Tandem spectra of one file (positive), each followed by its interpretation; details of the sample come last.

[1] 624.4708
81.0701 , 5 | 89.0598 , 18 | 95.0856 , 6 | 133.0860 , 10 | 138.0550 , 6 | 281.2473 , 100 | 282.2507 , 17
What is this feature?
Likely formula C32H62O10 ([M+NH4]+, ion C32H66NO10+). Observed at 5.0 min.
Ranked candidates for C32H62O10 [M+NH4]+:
  CCCCCCC=CCCCCCCCC(=O)OCCOCCOCCOCCOCCOCCOCCOCCO (in silico), p=20%
  other, p=80%
Assigned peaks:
  81.0701 C6H9+
  89.0598 C4H9O2+
  95.0856 C7H11+
  133.0860 C6H13O3+
  281.2473 C18H33O2+

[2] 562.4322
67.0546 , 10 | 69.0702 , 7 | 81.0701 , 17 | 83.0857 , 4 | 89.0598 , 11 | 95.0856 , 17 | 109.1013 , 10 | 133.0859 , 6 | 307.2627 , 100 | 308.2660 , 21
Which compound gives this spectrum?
Tentatively CCCCCC=CCC=CCCCCCCCC(=O)OCCOCCOCCOCCOCCOCCO or a related isomer (C30H56O8, [M+NH4]+). Likely class: Fatty Acyls. Observed at 5.1 min.
Ranked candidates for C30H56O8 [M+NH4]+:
  CCCCCC=CCC=CCCCCCCCC(=O)OCCOCCOCCOCCOCCOCCO, p=63%
  other, p=37%
Assigned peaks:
  67.0546 C5H7+
  69.0702 C5H9+
  81.0701 C6H9+
  83.0857 C6H11+
  95.0856 C7H11+
  109.1013 C8H13+
  307.2627 C20H35O2+

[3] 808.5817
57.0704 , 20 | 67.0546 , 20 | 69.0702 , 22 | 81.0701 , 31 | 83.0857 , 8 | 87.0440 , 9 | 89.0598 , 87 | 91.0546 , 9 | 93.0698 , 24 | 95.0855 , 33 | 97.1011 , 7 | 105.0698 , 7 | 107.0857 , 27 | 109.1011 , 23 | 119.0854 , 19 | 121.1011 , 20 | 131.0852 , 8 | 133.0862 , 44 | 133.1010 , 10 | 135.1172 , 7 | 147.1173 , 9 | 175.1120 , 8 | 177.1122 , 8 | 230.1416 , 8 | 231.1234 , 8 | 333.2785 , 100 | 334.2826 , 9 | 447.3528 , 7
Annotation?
Likely formula C44H84NO8P ([M+Na]+, ion C44H84NNaO8P+). Likely class: Glycerophospholipids. This scan alone may not settle the call. Observed at 5.1 min.
Assigned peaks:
  57.0704 C4H9+
  67.0546 C5H7+
  69.0702 C5H9+
  81.0701 C6H9+
  83.0857 C6H11+
  87.0440 C4H7O2+
  91.0546 C7H7+
  93.0698 C7H9+
  95.0855 C7H11+
  97.1011 C7H13+
  105.0698 C8H9+
  107.0857 C8H11+
  109.1011 C8H13+
  119.0854 C9H11+
  131.0852 C10H11+
  133.1010 C10H13+
  135.1172 C10H15+
  147.1173 C11H15+
  175.1120 C12H15O+
  231.1234 C11H19O5+

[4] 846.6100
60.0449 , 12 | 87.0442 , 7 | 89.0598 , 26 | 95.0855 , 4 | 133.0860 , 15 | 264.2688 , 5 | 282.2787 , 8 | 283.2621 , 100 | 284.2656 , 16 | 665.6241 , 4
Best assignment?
[M+NH4]+ of C42H84O15; probably CCCCCCCCCCCCCCCC(=O)OCCOCCOCCOCCOCCOCCOCCOCCOCCOCCOCCOCCOCCO or a near isomer. Observed at 5.2 min.
Ranked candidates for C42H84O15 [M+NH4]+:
  CCCCCCCCCCCCCCCC(=O)OCCOCCOCCOCCOCCOCCOCCOCCOCCOCCOCCOCCOCCO, p=72%
  other, p=28%
Assigned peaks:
  87.0442 C4H7O2+
  89.0598 C4H9O2+
  95.0855 C7H11+
  133.0860 C6H13O3+
  264.2688 C18H34N+
  282.2787 C18H36NO+
  283.2621 C18H35O2+

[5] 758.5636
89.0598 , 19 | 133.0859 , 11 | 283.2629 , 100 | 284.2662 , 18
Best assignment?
[M+NH4]+ of C38H76O13; probably CCCCCCCCCCCCCCCC(=O)OCCOCCOCCOCCOCCOCCOCCOCCOCCOCCOCCO or a near isomer. Likely class: Fatty Acyls. Observed at 5.2 min.
Ranked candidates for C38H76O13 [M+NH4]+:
  CCCCCCCCCCCCCCCC(=O)OCCOCCOCCOCCOCCOCCOCCOCCOCCOCCOCCO, p=72%
  other, p=28%
Assigned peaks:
  89.0598 C4H9O2+
  133.0859 C6H13O3+
  283.2629 C18H35O2+

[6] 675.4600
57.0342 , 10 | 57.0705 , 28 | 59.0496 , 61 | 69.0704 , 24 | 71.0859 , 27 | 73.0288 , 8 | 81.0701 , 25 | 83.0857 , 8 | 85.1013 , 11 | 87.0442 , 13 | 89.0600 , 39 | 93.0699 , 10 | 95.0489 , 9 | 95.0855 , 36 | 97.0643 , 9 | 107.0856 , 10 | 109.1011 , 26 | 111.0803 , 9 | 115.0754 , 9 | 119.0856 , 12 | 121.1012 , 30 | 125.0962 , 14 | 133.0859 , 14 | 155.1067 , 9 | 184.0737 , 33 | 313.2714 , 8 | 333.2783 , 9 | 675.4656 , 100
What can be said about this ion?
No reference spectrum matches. Formula candidates: C36H68O9P+, score 0.37. Fragments with one fitting formula: 119.0856 C9H11+, 109.1011 C8H13+, 107.0856 C8H11+, 95.0855 C7H11+, 93.0699 C7H9+, 89.0600 C4H9O2+, 87.0442 C4H7O2+, 85.1013 C6H13+, 83.0857 C6H11+, 81.0701 C6H9+, 73.0288 C3H5O2+, 71.0859 C5H11+, 69.0704 C5H9+, 59.0496 C3H7O+, 57.0705 C4H9+, 57.0342 C3H5O+. Often a marker: 89.0600 (polyethylene glycol unit); isomers are possible. Observed at 5.2 min.

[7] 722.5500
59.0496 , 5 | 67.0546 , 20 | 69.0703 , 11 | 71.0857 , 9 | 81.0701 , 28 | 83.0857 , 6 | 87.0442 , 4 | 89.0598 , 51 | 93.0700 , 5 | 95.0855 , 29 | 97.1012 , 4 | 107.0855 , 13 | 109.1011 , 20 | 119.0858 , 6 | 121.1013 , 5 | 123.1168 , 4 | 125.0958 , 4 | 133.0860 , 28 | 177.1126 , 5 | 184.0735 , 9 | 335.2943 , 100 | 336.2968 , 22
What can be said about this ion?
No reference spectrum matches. Formula: undetermined. Fragments with one fitting formula: 119.0858 C9H11+, 109.1011 C8H13+, 107.0855 C8H11+, 95.0855 C7H11+, 89.0598 C4H9O2+, 83.0857 C6H11+, 81.0701 C6H9+, 71.0857 C5H11+, 69.0703 C5H9+, 67.0546 C5H7+. Often a marker: 89.0598 (polyethylene glycol unit); isomers are possible. Observed at 5.4 min.

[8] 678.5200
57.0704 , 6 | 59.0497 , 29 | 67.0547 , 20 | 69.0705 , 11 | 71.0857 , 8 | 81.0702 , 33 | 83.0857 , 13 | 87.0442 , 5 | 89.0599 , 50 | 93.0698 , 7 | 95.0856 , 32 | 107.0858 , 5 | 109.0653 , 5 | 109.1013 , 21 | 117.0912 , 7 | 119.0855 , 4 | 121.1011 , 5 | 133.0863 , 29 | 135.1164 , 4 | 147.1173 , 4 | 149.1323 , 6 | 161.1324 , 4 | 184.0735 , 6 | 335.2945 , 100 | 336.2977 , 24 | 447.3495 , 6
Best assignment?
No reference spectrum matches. Formula: undetermined. Fragments with one fitting formula: 149.1323 C11H17+, 133.0863 C6H13O3+, 109.1013 C8H13+, 107.0858 C8H11+, 95.0856 C7H11+, 93.0698 C7H9+, 89.0599 C4H9O2+, 87.0442 C4H7O2+, 83.0857 C6H11+, 81.0702 C6H9+, 71.0857 C5H11+, 69.0705 C5H9+, 67.0547 C5H7+, 59.0497 C3H7O+, 57.0704 C4H9+. Often a marker: 133.0863 (polyethylene glycol unit), 89.0599 (polyethylene glycol unit); isomers are possible. Observed at 5.4 min.

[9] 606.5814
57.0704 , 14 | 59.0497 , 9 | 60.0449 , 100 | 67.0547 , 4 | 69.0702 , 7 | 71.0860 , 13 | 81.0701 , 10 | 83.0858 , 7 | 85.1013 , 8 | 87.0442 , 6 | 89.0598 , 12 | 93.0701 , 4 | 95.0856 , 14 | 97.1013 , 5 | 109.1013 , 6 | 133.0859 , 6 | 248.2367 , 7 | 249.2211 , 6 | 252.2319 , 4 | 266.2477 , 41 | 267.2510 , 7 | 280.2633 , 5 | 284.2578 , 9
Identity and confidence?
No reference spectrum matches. Formula candidates: C39H76NO3+, score 0.80. Assuming C39H76NO3+: fragments: 284.2578 C17H34NO2+, 280.2633 C18H34NO+, 266.2477 C17H32NO+, 252.2319 C16H30NO+, 249.2211 C17H29O+, 248.2367 C17H30N+, 109.1013 C8H13+, 97.1013 C7H13+, 95.0856 C7H11+, 93.0701 C7H9+, 87.0442 C4H7O2+, 85.1013 C6H13+, 83.0858 C6H11+, 81.0701 C6H9+, 71.0860 C5H11+, 69.0702 C5H9+, 67.0547 C5H7+, 60.0449 C2H6NO+, 59.0497 C3H7O+, 57.0704 C4H9+. Observed at 5.4 min.

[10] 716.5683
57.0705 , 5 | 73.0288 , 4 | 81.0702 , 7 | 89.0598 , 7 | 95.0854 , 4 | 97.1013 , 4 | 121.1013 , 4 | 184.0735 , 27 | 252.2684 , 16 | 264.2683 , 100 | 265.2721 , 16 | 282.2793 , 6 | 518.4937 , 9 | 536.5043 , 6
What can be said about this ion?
Likely the lipid HexCer 34:1;O3 (C40H77NO9, [M+H]+). Observed at 5.4 min.
Assigned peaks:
  57.0705 C4H9+
  73.0288 C3H5O2+
  81.0702 C6H9+
  95.0854 C7H11+
  97.1013 C7H13+
  184.0735 C9H12O4+•
  252.2684 C17H34N+
  264.2683 C18H34N+
  282.2793 C18H36NO+
  518.4937 C34H64NO2+
  536.5043 C34H66NO3+

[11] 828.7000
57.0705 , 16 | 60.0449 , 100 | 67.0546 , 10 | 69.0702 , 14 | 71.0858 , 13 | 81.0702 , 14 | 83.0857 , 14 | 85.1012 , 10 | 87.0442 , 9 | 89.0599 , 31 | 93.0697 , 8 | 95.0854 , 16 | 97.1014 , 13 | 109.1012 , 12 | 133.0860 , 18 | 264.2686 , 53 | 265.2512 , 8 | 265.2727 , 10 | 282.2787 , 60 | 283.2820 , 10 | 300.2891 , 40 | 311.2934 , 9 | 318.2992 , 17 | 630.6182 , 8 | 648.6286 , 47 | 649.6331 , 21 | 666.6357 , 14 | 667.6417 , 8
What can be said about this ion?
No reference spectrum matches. Formula: undetermined. Fragments with one fitting formula: 109.1012 C8H13+, 97.1014 C7H13+, 95.0854 C7H11+, 93.0697 C7H9+, 89.0599 C4H9O2+, 87.0442 C4H7O2+, 85.1012 C6H13+, 83.0857 C6H11+, 81.0702 C6H9+, 71.0858 C5H11+, 69.0702 C5H9+, 67.0546 C5H7+, 60.0449 C2H6NO+, 57.0705 C4H9+. Often a marker: 89.0599 (polyethylene glycol unit); isomers are possible. Observed at 5.5 min.

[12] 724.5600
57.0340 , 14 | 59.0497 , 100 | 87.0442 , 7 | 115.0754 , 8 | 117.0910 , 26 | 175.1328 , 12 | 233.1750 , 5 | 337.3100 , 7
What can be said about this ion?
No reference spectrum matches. Formula candidates: C42H79NO6P+, score 0.13. Fragments with one fitting formula: 87.0442 C4H7O2+, 59.0497 C3H7O+, 57.0340 C3H5O+. Observed at 5.6 min.

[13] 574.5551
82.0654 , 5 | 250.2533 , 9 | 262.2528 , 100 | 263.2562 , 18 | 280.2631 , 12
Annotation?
Likely the lipid Cer 38:2;O2 (C38H73NO3, [M+H-H2O]+). Observed at 5.7 min.
Assigned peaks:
  82.0654 C5H8N+
  250.2533 C17H32N+
  262.2528 C18H32N+
  280.2631 C18H34NO+

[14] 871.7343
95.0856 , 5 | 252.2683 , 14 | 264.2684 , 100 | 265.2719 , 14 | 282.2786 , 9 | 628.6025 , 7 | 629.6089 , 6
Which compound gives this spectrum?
Ion formula probably C50H99N2O9+. Observed at 5.8 min.
Assigned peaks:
  95.0856 C7H11+
  252.2683 C17H34N+
  264.2684 C18H34N+
  282.2786 C18H36NO+
  629.6089 C39H81O5+

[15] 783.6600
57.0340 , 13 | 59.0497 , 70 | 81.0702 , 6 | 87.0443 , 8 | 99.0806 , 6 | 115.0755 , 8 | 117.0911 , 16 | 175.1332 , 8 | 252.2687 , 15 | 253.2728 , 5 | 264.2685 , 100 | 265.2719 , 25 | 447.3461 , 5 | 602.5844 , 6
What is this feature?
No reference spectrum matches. Formula: undetermined. Fragments with one fitting formula: 87.0443 C4H7O2+, 81.0702 C6H9+, 59.0497 C3H7O+, 57.0340 C3H5O+. Observed at 5.9 min.

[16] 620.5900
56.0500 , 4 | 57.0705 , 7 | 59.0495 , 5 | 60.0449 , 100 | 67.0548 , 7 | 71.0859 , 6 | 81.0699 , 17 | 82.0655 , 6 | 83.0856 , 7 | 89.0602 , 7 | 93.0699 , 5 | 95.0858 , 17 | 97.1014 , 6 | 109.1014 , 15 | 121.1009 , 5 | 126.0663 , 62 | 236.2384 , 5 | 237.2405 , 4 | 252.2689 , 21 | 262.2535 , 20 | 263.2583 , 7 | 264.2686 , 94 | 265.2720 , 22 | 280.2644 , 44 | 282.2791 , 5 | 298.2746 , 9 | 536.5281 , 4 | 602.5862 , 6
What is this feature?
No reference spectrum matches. Formula: undetermined. Fragments with one fitting formula: 109.1014 C8H13+, 97.1014 C7H13+, 95.0858 C7H11+, 89.0602 C4H9O2+, 83.0856 C6H11+, 82.0655 C5H8N+, 81.0699 C6H9+, 71.0859 C5H11+, 67.0548 C5H7+, 60.0449 C2H6NO+, 59.0495 C3H7O+, 57.0705 C4H9+. Observed at 5.9 min.

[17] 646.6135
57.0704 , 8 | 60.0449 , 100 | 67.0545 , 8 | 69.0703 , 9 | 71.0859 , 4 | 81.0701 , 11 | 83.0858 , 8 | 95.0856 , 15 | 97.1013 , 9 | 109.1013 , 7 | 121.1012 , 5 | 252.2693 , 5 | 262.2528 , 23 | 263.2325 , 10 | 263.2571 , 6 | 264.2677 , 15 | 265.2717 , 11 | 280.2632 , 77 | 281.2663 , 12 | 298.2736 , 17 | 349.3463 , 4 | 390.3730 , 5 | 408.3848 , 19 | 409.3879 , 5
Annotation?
Tentatively the lipid Cer 42:2;O3 (C42H81NO4, [M+H-H2O]+). Observed at 6.0 min.
Assigned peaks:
  57.0704 C4H9+
  60.0449 C2H6NO+
  67.0545 C5H7+
  69.0703 C5H9+
  71.0859 C5H11+
  81.0701 C6H9+
  83.0858 C6H11+
  95.0856 C7H11+
  97.1013 C7H13+
  109.1013 C8H13+
  252.2693 C17H34N+
  262.2528 C18H32N+
  264.2677 C18H34N+
  280.2632 C18H34NO+
  298.2736 C18H36NO2+
  349.3463 C24H45O+
  390.3730 C26H48NO+
  408.3848 C26H50NO2+

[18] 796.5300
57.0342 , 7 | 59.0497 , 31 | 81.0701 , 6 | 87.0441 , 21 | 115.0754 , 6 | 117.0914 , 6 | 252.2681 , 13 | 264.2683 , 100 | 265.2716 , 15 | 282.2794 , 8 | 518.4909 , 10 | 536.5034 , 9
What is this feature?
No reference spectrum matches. Formula: undetermined. Fragments with one fitting formula: 117.0914 C6H13O2+, 87.0441 C4H7O2+, 81.0701 C6H9+, 59.0497 C3H7O+, 57.0342 C3H5O+. Observed at 6.0 min.

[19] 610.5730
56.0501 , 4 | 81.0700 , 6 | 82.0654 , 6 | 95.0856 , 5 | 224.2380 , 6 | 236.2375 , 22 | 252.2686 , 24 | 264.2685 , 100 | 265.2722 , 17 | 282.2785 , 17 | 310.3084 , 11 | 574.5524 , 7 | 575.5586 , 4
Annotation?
Likely formula C38H75NO4 ([M+H]+, ion C38H76NO4+). This scan alone may not settle the call. Observed at 6.1 min.
Assigned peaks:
  56.0501 C3H6N+
  81.0700 C6H9+
  82.0654 C5H8N+
  95.0856 C7H11+
  224.2380 C15H30N+
  236.2375 C16H30N+
  252.2686 C17H34N+
  264.2685 C18H34N+
  282.2785 C18H36NO+

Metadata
Source: Homo sapiens
Mass spectrometer: Q Exactive
Method: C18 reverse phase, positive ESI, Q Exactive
Extract: ethanol-water (9:1)
Material: feces
Time: day 7
